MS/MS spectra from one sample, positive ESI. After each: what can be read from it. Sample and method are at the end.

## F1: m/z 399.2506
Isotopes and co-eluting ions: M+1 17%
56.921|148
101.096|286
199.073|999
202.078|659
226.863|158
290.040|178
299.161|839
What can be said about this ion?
Likely Tri(butoxyethyl)phosphate, CCCCOCCOP(=O)(OCCOCCCC)OCCOCCCC (C18H39O7P, [M+H]+). Class: Organic phosphoric acids and derivatives. RT 3.9 min. Energy setting: 23.
Assigned peaks: 101.096 = C6H13O+ | 199.073 = C6H16O5P+ | 299.161 = C12H28O6P+
Possible structures for C18H39O7P [M+H]+ (probability): Tri(butoxyethyl)phosphate, CCCCOCCOP(=O)(OCCOCCCC)OCCOCCCC, p=77% | tris[2-(2-methylpropoxy)ethyl] phosphate, CC(C)COCCOP(=O)(OCCOCC(C)C)OCCOCC(C)C, p=3% | other, p=20%

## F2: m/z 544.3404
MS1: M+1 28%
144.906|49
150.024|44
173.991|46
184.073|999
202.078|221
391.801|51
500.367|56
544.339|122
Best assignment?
Tentatively the lipid LPC 20:4 (C28H50NO7P, [M+H]+). A better scan would help confirm this. RT 3.9 min. Energy setting: 23.
Assigned peaks: 184.073 = C5H15NO4P+ | 544.339 = C28H51NO7P+ (precursor)

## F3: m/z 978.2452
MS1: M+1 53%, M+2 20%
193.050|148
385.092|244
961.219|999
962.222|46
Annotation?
Likely O=C1OCCOC(=O)c2ccc(cc2)C(=O)OCCOC(=O)c2ccc(cc2)C(=O)OCCOC(=O)c2ccc(cc2)C(=O)OCCOC(=O)c2ccc(cc2)C(=O)OCCOC(=O)c2ccc1cc2 (C50H40O20, [M+NH4]+). RT 3.9 min. Energy setting: 23.
Assigned peaks: 193.050 = C10H9O4+ | 385.092 = C20H17O8+ | 961.219 = C50H41O20+
Possible structures for C50H40O20 [M+NH4]+ (probability): O=C1OCCOC(=O)c2ccc(cc2)C(=O)OCCOC(=O)c2ccc(cc2)C(=O)OCCOC(=O)c2ccc(cc2)C(=O)OCCOC(=O)c2ccc(cc2)C(=O)OCCOC(=O)c2ccc1cc2, p=80% | other, p=20%

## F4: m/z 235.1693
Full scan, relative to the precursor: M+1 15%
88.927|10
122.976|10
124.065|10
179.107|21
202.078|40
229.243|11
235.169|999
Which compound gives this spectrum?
Tentative composition C15H23O2+. A better scan would help confirm this. RT 3.9 min. Energy setting: 23.

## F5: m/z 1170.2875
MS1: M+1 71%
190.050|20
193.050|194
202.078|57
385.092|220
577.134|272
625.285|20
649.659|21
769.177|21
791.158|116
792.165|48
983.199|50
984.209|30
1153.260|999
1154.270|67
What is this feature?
[M+NH4]+ of C60H48O24; best candidate, uncertain: O=C1OCCOC(=O)c2ccc(cc2)C(=O)OCCOC(=O)c2ccc(cc2)C(=O)OCCOC(=O)c2ccc(cc2)C(=O)OCCOC(=O)c2ccc(cc2)C(=O)OCCOC(=O)c2ccc(cc2)C(=O)OCCOC(=O)c2ccc1cc2. RT 3.9 min. Energy setting: 23.
Assigned peaks: 193.050 = C10H9O4+ | 385.092 = C20H17O8+ | 791.158 = C42H31O16+ | 1153.260 = C60H49O24+
Possible structures for C60H48O24 [M+NH4]+ (probability): O=C1OCCOC(=O)c2ccc(cc2)C(=O)OCCOC(=O)c2ccc(cc2)C(=O)OCCOC(=O)c2ccc(cc2)C(=O)OCCOC(=O)c2ccc(cc2)C(=O)OCCOC(=O)c2ccc(cc2)C(=O)OCCOC(=O)c2ccc1cc2, p=66% | other, p=34%

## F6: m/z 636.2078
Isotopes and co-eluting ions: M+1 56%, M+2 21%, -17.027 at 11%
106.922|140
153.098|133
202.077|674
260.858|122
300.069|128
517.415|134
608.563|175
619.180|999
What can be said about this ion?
Tentative composition C33H34NO12+. A better scan would help confirm this. RT 3.9 min. Energy setting: 23.
Assigned peaks: 202.077 = C16H10+• | 619.180 = C33H31O12+

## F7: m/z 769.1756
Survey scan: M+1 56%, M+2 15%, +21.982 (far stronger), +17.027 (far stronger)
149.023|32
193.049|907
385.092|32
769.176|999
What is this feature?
Tentative composition C40H33O16+. This ion alone may not settle the call. RT 3.9 min. Energy setting: 23.
Assigned peaks: 193.049 = C10H9O4+ | 769.176 = C40H33O16+ (precursor)

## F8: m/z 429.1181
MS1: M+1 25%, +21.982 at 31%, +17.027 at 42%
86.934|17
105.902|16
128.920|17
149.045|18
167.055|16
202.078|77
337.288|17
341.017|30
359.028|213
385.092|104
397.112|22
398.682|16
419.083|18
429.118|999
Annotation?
Likely siloxane background ion. RT 3.9 min. Energy setting: 23.

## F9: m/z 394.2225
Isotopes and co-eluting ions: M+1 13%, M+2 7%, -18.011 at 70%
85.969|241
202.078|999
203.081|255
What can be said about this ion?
Tentative composition C21H32NO6+. This ion alone may not settle the call. RT 3.9 min. Energy setting: 23.
Assigned peaks: 202.078 = C16H10+•

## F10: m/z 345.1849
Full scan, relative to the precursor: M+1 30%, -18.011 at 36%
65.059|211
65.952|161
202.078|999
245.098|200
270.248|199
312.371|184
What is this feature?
Ranked ion formulas (unconfirmed): C24H25O2+, score 0.15. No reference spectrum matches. RT 3.9 min. Energy setting: 23.

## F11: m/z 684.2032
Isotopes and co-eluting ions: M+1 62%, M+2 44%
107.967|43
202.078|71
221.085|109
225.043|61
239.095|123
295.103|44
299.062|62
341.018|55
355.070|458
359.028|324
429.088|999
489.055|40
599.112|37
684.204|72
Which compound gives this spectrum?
Likely siloxane background ion. RT 3.9 min. Energy setting: 23.

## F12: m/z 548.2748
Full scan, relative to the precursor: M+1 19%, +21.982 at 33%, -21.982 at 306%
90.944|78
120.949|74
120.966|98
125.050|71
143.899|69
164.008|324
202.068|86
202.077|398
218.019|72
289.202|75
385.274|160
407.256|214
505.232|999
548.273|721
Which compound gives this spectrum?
Tentatively the lipid LPE 22:6 (C27H44NO7P, [M+Na]+). RT 3.9 min. Energy setting: 23.
Assigned peaks: 164.008 = C2H8NNaO4P+ | 218.019 = C5H10NNaO5P+ | 385.274 = C25H37O3+ | 505.232 = C25H39NaO7P+ | 548.273 = C27H44NNaO7P+ (precursor)

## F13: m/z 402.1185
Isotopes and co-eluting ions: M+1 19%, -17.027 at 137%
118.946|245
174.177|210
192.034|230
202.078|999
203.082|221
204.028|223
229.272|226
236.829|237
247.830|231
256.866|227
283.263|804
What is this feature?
Tentative composition C20H20NO8+. This ion alone may not settle the call. RT 4.0 min. Energy setting: 23.

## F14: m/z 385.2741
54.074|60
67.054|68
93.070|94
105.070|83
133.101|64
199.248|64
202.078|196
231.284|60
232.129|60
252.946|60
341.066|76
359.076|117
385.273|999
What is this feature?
The ion is C25H37O3+. A better scan would help confirm this. The spectrum may be mixed. RT 4.0 min. Energy setting: 23.

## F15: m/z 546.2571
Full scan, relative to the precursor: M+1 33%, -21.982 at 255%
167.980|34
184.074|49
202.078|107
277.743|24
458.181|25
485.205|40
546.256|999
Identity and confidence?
Ranked ion formulas (unconfirmed): C29H37N3NaO6+, score 0.36. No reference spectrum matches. RT 4.0 min. Energy setting: 23.

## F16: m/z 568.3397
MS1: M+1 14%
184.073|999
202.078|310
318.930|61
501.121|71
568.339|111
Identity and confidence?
Tentatively the lipid LPC 22:6 (C30H50NO7P, [M+H]+). RT 4.0 min. Energy setting: 23.
Assigned peaks: 184.073 = C5H15NO4P+ | 568.339 = C30H51NO7P+ (precursor)

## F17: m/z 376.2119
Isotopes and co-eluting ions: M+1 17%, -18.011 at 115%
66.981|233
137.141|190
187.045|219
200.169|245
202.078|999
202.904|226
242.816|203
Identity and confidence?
Tentative composition C21H30NO5+. A better scan would help confirm this. Some main peaks are unassigned, so the spectrum may be mixed. RT 4.0 min. Energy setting: 23.

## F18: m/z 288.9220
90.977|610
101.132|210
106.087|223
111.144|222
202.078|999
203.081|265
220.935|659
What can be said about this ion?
Likely inorganic or metal-containing ion. A better scan would help confirm this. RT 4.0 min. Energy setting: 23.

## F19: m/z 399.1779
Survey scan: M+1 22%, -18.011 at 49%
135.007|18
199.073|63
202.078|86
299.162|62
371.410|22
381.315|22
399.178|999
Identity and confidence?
Tentative composition C21H28NaO6+. A better scan would help confirm this. RT 4.0 min. Energy setting: 23.
Assigned peaks: 199.073 = C11H12NaO2+ | 202.078 = C16H10+• | 299.162 = C17H24NaO3+ | 399.178 = C21H28NaO6+ (precursor)

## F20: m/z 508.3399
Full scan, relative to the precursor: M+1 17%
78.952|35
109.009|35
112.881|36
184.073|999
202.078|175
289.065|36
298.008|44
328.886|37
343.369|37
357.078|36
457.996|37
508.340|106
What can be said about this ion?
Tentatively the lipid LPC 17:1 (C25H50NO7P, [M+H]+). RT 4.0 min. Energy setting: 23.
Assigned peaks: 184.073 = C5H15NO4P+ | 508.340 = C25H51NO7P+ (precursor)

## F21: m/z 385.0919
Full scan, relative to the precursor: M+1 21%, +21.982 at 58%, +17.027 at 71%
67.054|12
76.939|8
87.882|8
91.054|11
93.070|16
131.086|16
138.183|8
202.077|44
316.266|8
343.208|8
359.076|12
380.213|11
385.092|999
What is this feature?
[M+H]+ of C20H16O8; best candidate, uncertain: O=C1OCCOC(=O)c2ccc(cc2)C(=O)OCCOC(=O)c2ccc1cc2. A better scan would help confirm this. RT 4.0 min. Energy setting: 23.
Assigned peaks: 67.054 = C5H7+ | 91.054 = C7H7+ | 93.070 = C7H9+ | 131.086 = C10H11+ | 202.077 = C16H10+• | 359.076 = C18H15O8+ | 385.092 = C20H17O8+ (precursor)
Possible structures for C20H16O8 [M+H]+ (probability): O=C1OCCOC(=O)c2ccc(cc2)C(=O)OCCOC(=O)c2ccc1cc2, p=57% | O=C1OCCOC(=O)c2cccc(c2)C(=O)OCCOC(=O)c2cccc1c2, p=3% | other, p=40%

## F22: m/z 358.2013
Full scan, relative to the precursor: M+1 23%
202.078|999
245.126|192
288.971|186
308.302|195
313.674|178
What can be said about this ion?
Tentative composition C21H28NO4+. A better scan would help confirm this. Some main peaks are unassigned, so the spectrum may be mixed. RT 4.0 min. Energy setting: 23.

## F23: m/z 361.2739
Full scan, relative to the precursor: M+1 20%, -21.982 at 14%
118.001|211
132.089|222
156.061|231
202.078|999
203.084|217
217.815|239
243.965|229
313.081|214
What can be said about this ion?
The ion is C23H37O3+. A better scan would help confirm this. Some main peaks are unassigned, so the spectrum may be mixed. RT 4.0 min. Energy setting: 23.

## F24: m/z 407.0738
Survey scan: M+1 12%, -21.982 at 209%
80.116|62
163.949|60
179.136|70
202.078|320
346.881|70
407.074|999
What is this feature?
[M+Na]+ of C20H16O8; best candidate, uncertain: O=C1OCCOC(=O)c2ccc(cc2)C(=O)OCCOC(=O)c2ccc1cc2. This ion alone may not settle the call. RT 4.0 min. Energy setting: 23.
Assigned peaks: 202.078 = C16H10+• | 407.074 = C20H16NaO8+ (precursor)

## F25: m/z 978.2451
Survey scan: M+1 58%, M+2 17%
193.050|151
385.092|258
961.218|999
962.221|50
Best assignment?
Likely O=C1OCCOC(=O)c2ccc(cc2)C(=O)OCCOC(=O)c2ccc(cc2)C(=O)OCCOC(=O)c2ccc(cc2)C(=O)OCCOC(=O)c2ccc(cc2)C(=O)OCCOC(=O)c2ccc1cc2 (C50H40O20, [M+NH4]+). RT 4.0 min. Energy setting: 23.
Assigned peaks: 193.050 = C10H9O4+ | 385.092 = C20H17O8+ | 961.218 = C50H41O20+
Possible structures for C50H40O20 [M+NH4]+ (probability): O=C1OCCOC(=O)c2ccc(cc2)C(=O)OCCOC(=O)c2ccc(cc2)C(=O)OCCOC(=O)c2ccc(cc2)C(=O)OCCOC(=O)c2ccc(cc2)C(=O)OCCOC(=O)c2ccc1cc2, p=80% | other, p=20%

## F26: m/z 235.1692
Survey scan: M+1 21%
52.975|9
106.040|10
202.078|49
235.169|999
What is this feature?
Tentative composition C15H23O2+. RT 4.1 min. Energy setting: 23.

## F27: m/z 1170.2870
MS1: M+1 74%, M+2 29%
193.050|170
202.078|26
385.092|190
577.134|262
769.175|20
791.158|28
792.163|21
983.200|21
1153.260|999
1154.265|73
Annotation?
[M+NH4]+ of C60H48O24; best candidate, uncertain: O=C1OCCOC(=O)c2ccc(cc2)C(=O)OCCOC(=O)c2ccc(cc2)C(=O)OCCOC(=O)c2ccc(cc2)C(=O)OCCOC(=O)c2ccc(cc2)C(=O)OCCOC(=O)c2ccc(cc2)C(=O)OCCOC(=O)c2ccc1cc2. RT 4.1 min. Energy setting: 23.
Assigned peaks: 193.050 = C10H9O4+ | 385.092 = C20H17O8+ | 1153.260 = C60H49O24+
Possible structures for C60H48O24 [M+NH4]+ (probability): O=C1OCCOC(=O)c2ccc(cc2)C(=O)OCCOC(=O)c2ccc(cc2)C(=O)OCCOC(=O)c2ccc(cc2)C(=O)OCCOC(=O)c2ccc(cc2)C(=O)OCCOC(=O)c2ccc(cc2)C(=O)OCCOC(=O)c2ccc1cc2, p=67% | other, p=33%

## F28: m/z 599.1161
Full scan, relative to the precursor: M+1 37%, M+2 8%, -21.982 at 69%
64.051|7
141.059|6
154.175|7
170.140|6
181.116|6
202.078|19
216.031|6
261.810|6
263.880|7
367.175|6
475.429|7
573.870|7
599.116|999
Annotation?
Tentative composition C30H24NaO12+. A better scan would help confirm this. RT 4.1 min. Energy setting: 23.

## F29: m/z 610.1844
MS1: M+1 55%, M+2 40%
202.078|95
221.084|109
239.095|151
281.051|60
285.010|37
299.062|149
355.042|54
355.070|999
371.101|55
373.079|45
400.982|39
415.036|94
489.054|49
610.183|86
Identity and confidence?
Likely siloxane background ion. RT 4.1 min. Energy setting: 23.

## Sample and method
Organism or sample type: Homo sapiens
Instrument: Thermo Orbitrap Exploris 240
Preparation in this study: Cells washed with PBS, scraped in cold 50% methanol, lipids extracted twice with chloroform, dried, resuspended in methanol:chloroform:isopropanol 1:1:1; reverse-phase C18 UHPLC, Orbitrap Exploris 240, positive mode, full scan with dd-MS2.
Strain: HFF-hTERT fibroblasts
Time: 24 hours post infection
Material: cultured fibroblast cells
Treatment: HCMV infection (TB40/E-GFP)
Sample: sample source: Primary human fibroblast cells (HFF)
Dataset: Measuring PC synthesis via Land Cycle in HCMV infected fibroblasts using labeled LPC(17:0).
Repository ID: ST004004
